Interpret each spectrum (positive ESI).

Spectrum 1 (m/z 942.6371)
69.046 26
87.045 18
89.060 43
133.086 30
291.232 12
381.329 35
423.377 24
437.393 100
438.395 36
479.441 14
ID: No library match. No confident formula. Low-mass fragments fit 133.086 C6H13O3+, 89.060 C4H9O2+, 87.045 C4H7O2+, 69.046 C3H5N2+. Possible markers: 133.086 (polyethylene glycol unit), 89.060 (polyethylene glycol unit). tR 1067 s.

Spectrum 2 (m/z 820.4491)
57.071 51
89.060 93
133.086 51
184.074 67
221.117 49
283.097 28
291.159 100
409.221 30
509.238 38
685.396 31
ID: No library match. No confident formula. Low-mass fragments fit 133.086 C6H13O3+, 89.060 C4H9O2+. Possible markers: 133.086 (polyethylene glycol unit), 89.060 (polyethylene glycol unit). tR 1065 s.

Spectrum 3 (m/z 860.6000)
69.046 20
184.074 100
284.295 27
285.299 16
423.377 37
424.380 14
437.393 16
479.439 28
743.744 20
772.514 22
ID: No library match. No confident formula. Low-mass fragments fit 69.046 C3H5N2+. tR 1065 s.

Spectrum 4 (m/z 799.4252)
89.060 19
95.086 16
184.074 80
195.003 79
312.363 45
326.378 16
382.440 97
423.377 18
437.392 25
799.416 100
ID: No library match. No confident formula. Low-mass fragments fit 95.086 C7H11+, 89.060 C4H9O2+. Possible markers: 89.060 (polyethylene glycol unit). tR 1066 s.

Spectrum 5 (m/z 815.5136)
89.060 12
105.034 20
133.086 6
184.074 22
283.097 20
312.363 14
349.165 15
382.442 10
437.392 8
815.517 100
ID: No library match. No confident formula. Low-mass fragments fit 133.086 C6H13O3+, 89.060 C4H9O2+. Possible markers: 133.086 (polyethylene glycol unit), 89.060 (polyethylene glycol unit). tR 1067 s.

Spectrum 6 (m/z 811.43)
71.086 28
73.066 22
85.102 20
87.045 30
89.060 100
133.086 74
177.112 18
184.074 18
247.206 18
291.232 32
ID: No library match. No confident formula. Low-mass fragments fit 133.086 C6H13O3+, 89.060 C4H9O2+, 87.045 C4H7O2+, 85.102 C6H13+, 73.066 C4H9O+, 71.086 C5H11+. Possible markers: 133.086 (polyethylene glycol unit), 89.060 (polyethylene glycol unit). tR 1070 s.

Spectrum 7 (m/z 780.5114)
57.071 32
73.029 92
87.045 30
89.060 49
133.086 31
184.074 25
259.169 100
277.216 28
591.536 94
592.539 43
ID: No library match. No confident formula. Low-mass fragments fit 133.086 C6H13O3+, 89.060 C4H9O2+, 87.045 C4H7O2+, 73.029 C3H5O2+, 57.071 C4H9+. Possible markers: 133.086 (polyethylene glycol unit), 89.060 (polyethylene glycol unit). tR 1068 s.

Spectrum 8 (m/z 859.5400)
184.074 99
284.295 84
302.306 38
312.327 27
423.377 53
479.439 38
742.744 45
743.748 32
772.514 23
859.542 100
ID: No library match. No confident formula. tR 1064 s.

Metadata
Organism: Nostoc punctiforme
Mass spectrometer: Q Exactive
Preparation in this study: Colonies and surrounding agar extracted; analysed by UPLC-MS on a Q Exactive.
Genotype: pks2 knockout
Strain: ATCC 29133 (PCC 73102)
Dataset: Nostoc punctiforme ATCC 29133
